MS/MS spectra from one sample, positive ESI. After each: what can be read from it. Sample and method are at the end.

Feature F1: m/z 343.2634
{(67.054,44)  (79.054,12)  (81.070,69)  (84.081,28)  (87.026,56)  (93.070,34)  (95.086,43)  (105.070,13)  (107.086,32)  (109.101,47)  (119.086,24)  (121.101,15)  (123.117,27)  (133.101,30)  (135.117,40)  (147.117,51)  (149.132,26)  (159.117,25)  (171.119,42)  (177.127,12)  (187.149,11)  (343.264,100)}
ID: Small ions: 159.117 C12H15+, 149.132 C11H17+, 147.117 C11H15+, 135.117 C10H15+, 133.101 C10H13+, 123.117 C9H15+, 121.101 C9H13+, 119.086 C9H11+, 109.101 C8H13+, 107.086 C8H11+, 105.070 C8H9+, 95.086 C7H11+, 93.070 C7H9+, 84.081 C5H10N+, 81.070 C6H9+, 79.054 C6H7+, 67.054 C5H7+. It comes off at 238 s.

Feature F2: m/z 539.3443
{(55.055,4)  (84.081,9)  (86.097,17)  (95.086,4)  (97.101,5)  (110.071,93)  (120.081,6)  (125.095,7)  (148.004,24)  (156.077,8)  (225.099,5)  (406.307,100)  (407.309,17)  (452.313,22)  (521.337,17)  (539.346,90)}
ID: Small ions: 156.077 C6H10N3O2+, 120.081 C8H10N+, 110.071 C5H8N3+, 97.101 C7H13+, 86.097 C5H12N+, 84.081 C5H10N+. It comes off at 240 s.

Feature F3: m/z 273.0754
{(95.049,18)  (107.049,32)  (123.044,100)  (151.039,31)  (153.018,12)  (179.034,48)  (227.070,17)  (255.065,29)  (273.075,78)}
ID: Tentatively BIDD:ER0071, O=C1c2c(O)cc(O)cc2OCC1c1ccc(O)cc1 or a related isomer (C15H12O5, [M+H]+). Class: Isoflavonoids. Confidence 0.52. It comes off at 240 s.
Peak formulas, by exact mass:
95.049: C6H7O+
107.049: C7H7O+
123.044: C7H7O2+
151.039: C8H7O3+
153.018: C7H5O4+
179.034: C9H7O4+
227.070: C14H11O3+
255.065: C15H11O4+
273.075: C15H13O5+ precursor
Ranked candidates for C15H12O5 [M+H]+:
BIDD:ER0071, O=C1c2c(O)cc(O)cc2OCC1c1ccc(O)cc1: 0.33
6-Hydroxydihydrodaidzein, O=C1c2cc(O)c(O)cc2OCC1c1ccc(O)cc1: 0.18
8-Hydroxydihydrodaidzein, O=C1c2ccc(O)c(O)c2OCC1c1ccc(O)cc1: 0.05
7,8-dihydroxy-3-(4-hydroxyphenyl)-3,4-dihydrochromen-2-one, O=C1Oc2c(ccc(O)c2O)CC1c1ccc(O)cc1: 0.04
none of these: 0.40

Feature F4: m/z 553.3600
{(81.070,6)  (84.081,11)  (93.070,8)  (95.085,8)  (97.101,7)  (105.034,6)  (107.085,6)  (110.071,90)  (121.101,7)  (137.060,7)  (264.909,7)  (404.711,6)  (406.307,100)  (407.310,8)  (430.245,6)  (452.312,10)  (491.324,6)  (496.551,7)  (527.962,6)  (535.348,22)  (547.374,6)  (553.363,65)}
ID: Ranked ion formulas (unconfirmed): C28H49N4O7+ (score 0.27, explains 78%). Small ions: 137.060 C8H9O2+, 121.101 C9H13+, 110.071 C5H8N3+, 107.085 C8H11+, 97.101 C7H13+, 95.085 C7H11+, 93.070 C7H9+, 84.081 C5H10N+, 81.070 C6H9+. It comes off at 241 s.

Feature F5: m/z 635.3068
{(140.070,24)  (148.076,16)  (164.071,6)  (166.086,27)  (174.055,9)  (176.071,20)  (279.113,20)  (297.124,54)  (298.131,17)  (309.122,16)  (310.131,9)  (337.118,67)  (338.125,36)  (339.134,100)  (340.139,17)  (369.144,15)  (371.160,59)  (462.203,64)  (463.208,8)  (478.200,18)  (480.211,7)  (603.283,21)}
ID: Ion C34H43N4O8+, likely [M+H]+ of C34H42N4O8; structure open. Class: Tetrapyrroles and derivatives. Confidence 0.90. It comes off at 242 s.
Peak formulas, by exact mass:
140.070: C7H10NO2+
148.076: C9H10NO+
164.071: C9H10NO2+
166.086: C9H12NO2+
174.055: C10H8NO2+
176.071: C10H10NO2+
279.113: C17H15N2O2+
297.124: C17H17N2O3+
298.131: C17H18N2O3+•
309.122: C15H19NO6+•
337.118: C19H17N2O4+
338.125: C19H18N2O4+•
339.134: C19H19N2O4+
369.144: C20H21N2O5+
371.160: C20H23N2O5+
462.203: C26H28N3O5+
478.200: C31H28NO4+
480.211: C26H30N3O6+
603.283: C33H39N4O7+
Ranked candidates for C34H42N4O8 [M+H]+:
CCC1=C(C)C(Cc2[nH]c(C3c4[nH]c(CC5NC(=O)C(C)=C5CCO)c(C)c4C(=O)C3C(=O)OC)c(CCC(=O)O)c2C)NC1=O (in silico): 0.12
none of these: 0.88

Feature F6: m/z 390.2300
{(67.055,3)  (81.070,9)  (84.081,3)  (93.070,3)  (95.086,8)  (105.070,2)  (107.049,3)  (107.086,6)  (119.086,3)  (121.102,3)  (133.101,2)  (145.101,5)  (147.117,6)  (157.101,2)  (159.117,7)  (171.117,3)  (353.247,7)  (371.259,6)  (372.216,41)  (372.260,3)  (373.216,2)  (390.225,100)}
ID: Small ions: 171.117 C13H15+, 159.117 C12H15+, 157.101 C12H13+, 147.117 C11H15+, 145.101 C11H13+, 133.101 C10H13+, 121.102 C9H13+, 119.086 C9H11+, 107.086 C8H11+, 107.049 C7H7O+, 105.070 C8H9+, 95.086 C7H11+, 93.070 C7H9+, 84.081 C5H10N+, 81.070 C6H9+, 67.055 C5H7+. It comes off at 249 s.

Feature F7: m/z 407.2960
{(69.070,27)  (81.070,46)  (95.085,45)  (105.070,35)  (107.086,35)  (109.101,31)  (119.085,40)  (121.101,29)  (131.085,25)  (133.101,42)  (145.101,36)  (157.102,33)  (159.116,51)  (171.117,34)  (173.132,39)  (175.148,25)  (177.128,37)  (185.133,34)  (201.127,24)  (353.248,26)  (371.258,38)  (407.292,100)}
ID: Small ions: 173.132 C13H17+, 171.117 C13H15+, 159.116 C12H15+, 157.102 C12H13+, 145.101 C11H13+, 133.101 C10H13+, 131.085 C10H11+, 121.101 C9H13+, 119.085 C9H11+, 109.101 C8H13+, 107.086 C8H11+, 105.070 C8H9+, 95.085 C7H11+, 81.070 C6H9+, 69.070 C5H9+. It comes off at 253 s.

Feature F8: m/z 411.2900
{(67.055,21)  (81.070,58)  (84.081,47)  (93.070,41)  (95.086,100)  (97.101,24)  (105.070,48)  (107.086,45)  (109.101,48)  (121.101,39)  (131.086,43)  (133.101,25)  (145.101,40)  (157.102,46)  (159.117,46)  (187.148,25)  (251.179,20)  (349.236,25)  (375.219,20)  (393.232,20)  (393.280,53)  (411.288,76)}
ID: Mass differences fit H2O to 393.280. Small ions: 159.117 C12H15+, 157.102 C12H13+, 145.101 C11H13+, 133.101 C10H13+, 131.086 C10H11+, 121.101 C9H13+, 109.101 C8H13+, 107.086 C8H11+, 105.070 C8H9+, 97.101 C7H13+, 95.086 C7H11+, 93.070 C7H9+, 84.081 C5H10N+, 81.070 C6H9+, 67.055 C5H7+. It comes off at 254 s.

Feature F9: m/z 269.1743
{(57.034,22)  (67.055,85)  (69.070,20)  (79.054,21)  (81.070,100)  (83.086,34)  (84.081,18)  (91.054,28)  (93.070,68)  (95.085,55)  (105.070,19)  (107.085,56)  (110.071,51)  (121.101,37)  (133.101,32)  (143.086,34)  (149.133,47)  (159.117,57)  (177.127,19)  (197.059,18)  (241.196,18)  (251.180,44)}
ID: Small ions: 149.133 C11H17+, 133.101 C10H13+, 121.101 C9H13+, 110.071 C5H8N3+, 107.085 C8H11+, 105.070 C8H9+, 95.085 C7H11+, 93.070 C7H9+, 91.054 C7H7+, 84.081 C5H10N+, 83.086 C6H11+, 81.070 C6H9+, 79.054 C6H7+, 69.070 C5H9+, 67.055 C5H7+, 57.034 C3H5O+. It comes off at 262 s.

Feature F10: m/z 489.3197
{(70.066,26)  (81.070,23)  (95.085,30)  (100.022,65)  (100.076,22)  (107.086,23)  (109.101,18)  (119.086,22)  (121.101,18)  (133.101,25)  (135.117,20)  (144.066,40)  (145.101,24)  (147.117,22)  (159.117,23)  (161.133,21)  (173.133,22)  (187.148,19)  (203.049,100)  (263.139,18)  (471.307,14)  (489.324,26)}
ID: Small ions: 173.133 C13H17+, 161.133 C12H17+, 159.117 C12H15+, 147.117 C11H15+, 145.101 C11H13+, 144.066 C6H10NO3+, 135.117 C10H15+, 133.101 C10H13+, 121.101 C9H13+, 119.086 C9H11+, 109.101 C8H13+, 107.086 C8H11+, 100.076 C5H10NO+, 95.085 C7H11+, 81.070 C6H9+, 70.066 C4H8N+. It comes off at 263 s.

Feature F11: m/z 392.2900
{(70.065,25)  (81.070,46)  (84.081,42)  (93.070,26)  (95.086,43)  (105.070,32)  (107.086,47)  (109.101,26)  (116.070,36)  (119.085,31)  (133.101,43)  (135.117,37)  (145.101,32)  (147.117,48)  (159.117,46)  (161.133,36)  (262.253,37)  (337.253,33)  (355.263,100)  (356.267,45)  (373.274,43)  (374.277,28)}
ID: Ranked ion formulas (unconfirmed): C22H38N3O3+ (score 0.90, explains 81%). Top candidate: [M+H]+ of C22H37N3O3. If C22H38N3O3+: main product ions: 262.253 C18H32N+, 161.133 C12H17+, 159.117 C12H15+, 147.117 C11H15+, 145.101 C11H13+, 135.117 C10H15+, 133.101 C10H13+, 119.085 C9H11+, 116.070 C5H10NO2+, 109.101 C8H13+, 107.086 C8H11+, 105.070 C8H9+, 95.086 C7H11+, 93.070 C7H9+, 84.081 C5H10N+, 81.070 C6H9+, 70.065 C4H8N+. It comes off at 263 s.

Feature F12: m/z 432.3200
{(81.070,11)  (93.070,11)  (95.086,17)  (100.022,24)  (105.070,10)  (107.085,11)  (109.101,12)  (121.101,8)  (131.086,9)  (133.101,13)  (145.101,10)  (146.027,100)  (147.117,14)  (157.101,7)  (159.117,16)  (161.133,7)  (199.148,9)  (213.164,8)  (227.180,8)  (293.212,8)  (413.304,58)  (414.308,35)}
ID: Mass differences fit H2O to 414.308. Small ions: 161.133 C12H17+, 159.117 C12H15+, 157.101 C12H13+, 147.117 C11H15+, 145.101 C11H13+, 133.101 C10H13+, 131.086 C10H11+, 121.101 C9H13+, 109.101 C8H13+, 107.085 C8H11+, 105.070 C8H9+, 95.086 C7H11+, 93.070 C7H9+, 81.070 C6H9+. It comes off at 266 s.

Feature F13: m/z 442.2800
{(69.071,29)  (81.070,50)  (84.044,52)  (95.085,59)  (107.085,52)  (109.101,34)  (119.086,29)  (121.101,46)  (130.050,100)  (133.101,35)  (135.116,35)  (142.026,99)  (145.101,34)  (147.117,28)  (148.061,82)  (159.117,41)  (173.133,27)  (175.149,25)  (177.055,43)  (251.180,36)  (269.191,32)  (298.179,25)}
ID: Tentative composition C23H40NO7+. Confidence 0.68. It comes off at 270 s.
Peak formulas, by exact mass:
69.071: C5H9+
81.070: C6H9+
95.085: C7H11+
107.085: C8H11+
109.101: C8H13+
119.086: C9H11+
121.101: C9H13+
133.101: C10H13+
135.116: C10H15+
142.026: C6H6O4+•
145.101: C11H13+
147.117: C11H15+
159.117: C12H15+
173.133: C13H17+
175.149: C13H19+
177.055: C10H9O3+
298.179: C16H26O5+•

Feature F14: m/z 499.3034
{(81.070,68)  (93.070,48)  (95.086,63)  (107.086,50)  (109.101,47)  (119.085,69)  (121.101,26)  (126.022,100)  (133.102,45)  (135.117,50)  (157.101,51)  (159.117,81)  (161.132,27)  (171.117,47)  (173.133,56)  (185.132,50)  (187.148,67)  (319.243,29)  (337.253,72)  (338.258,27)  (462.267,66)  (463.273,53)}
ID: Small ions: 173.133 C13H17+, 171.117 C13H15+, 161.132 C12H17+, 159.117 C12H15+, 157.101 C12H13+, 135.117 C10H15+, 133.102 C10H13+, 121.101 C9H13+, 119.085 C9H11+, 109.101 C8H13+, 107.086 C8H11+, 95.086 C7H11+, 93.070 C7H9+, 81.070 C6H9+. It comes off at 273 s.

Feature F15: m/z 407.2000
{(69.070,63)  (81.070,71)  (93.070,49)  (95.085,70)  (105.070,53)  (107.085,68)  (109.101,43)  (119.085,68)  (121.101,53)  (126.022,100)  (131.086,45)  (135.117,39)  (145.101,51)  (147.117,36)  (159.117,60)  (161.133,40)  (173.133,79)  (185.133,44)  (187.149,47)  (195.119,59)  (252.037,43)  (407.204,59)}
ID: Ranked ion formulas (unconfirmed): C21H31N2O4S+ (score 0.10, explains 91%). Small ions: 173.133 C13H17+, 161.133 C12H17+, 159.117 C12H15+, 147.117 C11H15+, 145.101 C11H13+, 135.117 C10H15+, 131.086 C10H11+, 121.101 C9H13+, 119.085 C9H11+, 109.101 C8H13+, 107.085 C8H11+, 105.070 C8H9+, 95.085 C7H11+, 93.070 C7H9+, 81.070 C6H9+, 69.070 C5H9+. It comes off at 273 s.

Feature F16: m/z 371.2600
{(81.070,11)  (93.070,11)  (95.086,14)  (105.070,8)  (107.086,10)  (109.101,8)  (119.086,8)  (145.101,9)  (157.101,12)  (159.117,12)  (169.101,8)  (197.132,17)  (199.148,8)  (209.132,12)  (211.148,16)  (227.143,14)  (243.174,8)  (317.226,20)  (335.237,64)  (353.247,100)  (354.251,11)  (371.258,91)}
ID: Ion C24H35O3+, likely [M+H-2H2O]+ of C24H38O5; structure open. Class: Steroids and steroid derivatives. Confidence 0.78. It comes off at 276 s.
Peak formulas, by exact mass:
81.070: C6H9+
93.070: C7H9+
95.086: C7H11+
105.070: C8H9+
107.086: C8H11+
109.101: C8H13+
119.086: C9H11+
145.101: C11H13+
157.101: C12H13+
159.117: C12H15+
169.101: C13H13+
197.132: C15H17+
199.148: C15H19+
209.132: C16H17+
211.148: C16H19+
227.143: C16H19O+
243.174: C17H23O+
317.226: C24H29+
335.237: C24H31O+
353.247: C24H33O2+
371.258: C24H35O3+ precursor
Ranked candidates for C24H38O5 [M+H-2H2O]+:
CC(CCC(=O)O)C1CCC2C3C(=CC(O)C12C)C1(C)CCC(O)CC1CC3O: 0.12
CC(CCC(=O)O)C1CCC2C3C(=O)C(O)C4CC(O)CCC4(C)C3CCC12C: 0.10
CC(CCC(=O)O)C1CCC2C3C(O)C=C4CC(O)CCC4(C)C3C(O)CC12C: 0.03
none of these: 0.75

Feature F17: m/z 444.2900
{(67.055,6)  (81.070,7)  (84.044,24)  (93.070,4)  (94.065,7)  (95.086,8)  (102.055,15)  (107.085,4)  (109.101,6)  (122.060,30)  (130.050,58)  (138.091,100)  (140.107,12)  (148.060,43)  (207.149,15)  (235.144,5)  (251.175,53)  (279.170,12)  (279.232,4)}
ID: Small ions: 140.107 C8H14NO+, 138.091 C8H12NO+, 130.050 C5H8NO3+, 122.060 C7H8NO+, 109.101 C8H13+, 102.055 C4H8NO2+, 95.086 C7H11+, 94.065 C6H8N+, 84.044 C4H6NO+, 81.070 C6H9+, 67.055 C5H7+. It comes off at 282 s.

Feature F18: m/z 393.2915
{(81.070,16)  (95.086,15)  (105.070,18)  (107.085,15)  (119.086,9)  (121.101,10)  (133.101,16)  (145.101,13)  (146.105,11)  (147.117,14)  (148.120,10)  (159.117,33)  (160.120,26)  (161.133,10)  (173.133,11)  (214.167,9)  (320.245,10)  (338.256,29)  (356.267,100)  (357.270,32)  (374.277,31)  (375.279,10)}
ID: Small ions: 173.133 C13H17+, 161.133 C12H17+, 159.117 C12H15+, 147.117 C11H15+, 145.101 C11H13+, 133.101 C10H13+, 121.101 C9H13+, 119.086 C9H11+, 107.085 C8H11+, 105.070 C8H9+, 95.086 C7H11+, 81.070 C6H9+. It comes off at 282 s.

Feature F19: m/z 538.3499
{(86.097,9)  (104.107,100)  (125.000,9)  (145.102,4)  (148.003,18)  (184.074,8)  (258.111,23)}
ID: Tentatively the lipid LPC 18:1;O (C26H52NO8P, [M+H]+). Confidence 0.61. It comes off at 288 s.
Peak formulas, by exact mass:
86.097: C5H12N+
104.107: C5H14NO+
125.000: C2H6O4P+
145.102: C11H13+
184.074: C5H15NO4P+
258.111: C8H21NO6P+

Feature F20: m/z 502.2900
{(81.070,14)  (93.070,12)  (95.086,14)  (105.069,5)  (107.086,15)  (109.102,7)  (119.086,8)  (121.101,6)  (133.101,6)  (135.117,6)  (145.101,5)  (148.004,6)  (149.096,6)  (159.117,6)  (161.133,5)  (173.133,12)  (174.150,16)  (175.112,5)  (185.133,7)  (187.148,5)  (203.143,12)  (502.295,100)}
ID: Small ions: 173.133 C13H17+, 161.133 C12H17+, 159.117 C12H15+, 149.096 C10H13O+, 145.101 C11H13+, 135.117 C10H15+, 133.101 C10H13+, 121.101 C9H13+, 119.086 C9H11+, 109.102 C8H13+, 107.086 C8H11+, 105.069 C8H9+, 95.086 C7H11+, 93.070 C7H9+, 81.070 C6H9+. It comes off at 289 s.

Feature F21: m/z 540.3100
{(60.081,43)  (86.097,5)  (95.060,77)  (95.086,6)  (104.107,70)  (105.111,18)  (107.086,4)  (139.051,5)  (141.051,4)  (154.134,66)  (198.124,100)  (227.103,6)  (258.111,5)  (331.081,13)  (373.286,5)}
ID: Small ions: 154.134 C8H16N3+, 104.107 C5H14NO+, 95.086 C7H11+, 95.060 C5H7N2+, 86.097 C5H12N+, 60.081 C3H10N+. It comes off at 289 s.

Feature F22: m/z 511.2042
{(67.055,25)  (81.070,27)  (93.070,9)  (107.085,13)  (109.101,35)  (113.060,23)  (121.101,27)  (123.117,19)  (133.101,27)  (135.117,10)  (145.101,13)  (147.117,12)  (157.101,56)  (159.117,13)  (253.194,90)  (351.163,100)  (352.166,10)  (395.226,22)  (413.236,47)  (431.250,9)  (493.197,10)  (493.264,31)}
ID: Ranked ion formulas (unconfirmed): C23H35N4O5S2+ (score 0.21, explains 92%). Small ions: 159.117 C12H15+, 157.101 C12H13+, 147.117 C11H15+, 145.101 C11H13+, 135.117 C10H15+, 133.101 C10H13+, 123.117 C9H15+, 121.101 C9H13+, 113.060 C6H9O2+, 109.101 C8H13+, 107.085 C8H11+, 93.070 C7H9+, 81.070 C6H9+, 67.055 C5H7+. It comes off at 291 s.

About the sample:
Sample origin: Mus musculus
Mass spectrometer: Q Exactive
Strain: C57BL/6N
Extract: methanol-water (1:1)
Sleep: ad libitum
Latitude and longitude as deposited: 42.06 N, 87.67 W
Time: pre sleep deprivation
Material: stool
Method: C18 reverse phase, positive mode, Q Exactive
Treatment: BBS (control)
Study: ONR Primary - Stool
